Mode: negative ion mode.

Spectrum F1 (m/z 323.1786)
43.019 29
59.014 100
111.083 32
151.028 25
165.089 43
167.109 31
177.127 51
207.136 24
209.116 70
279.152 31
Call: Fragments with one fitting formula: 59.014 C2H3O2-, 43.019 C2H3O-. No confident formula. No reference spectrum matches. RT = 51 s Energy setting: 20.

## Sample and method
Study organism: Mesocricetus auratus
MS platform: Agilent 6545 QTOF
Preparation in this study: Right brain hemisphere snap-frozen, lipids extracted at CEMBIO; reversed-phase UHPLC (Poroshell 120 EC-C18) with Agilent 6545 QTOF-MS, positive and negative ESI, iterative MS/MS.
This injection: material: Brain; chromatography: Reversed phase; Agilent InfinityLab Poroshell 120 EC-C18 (100 x 3mm,2.7um)
Title: Advanced Lipidomics Using UHPLC-ESI-QTOF-MS/MS Reveals Novel Lipids in Hibernating Syrian Hamsters
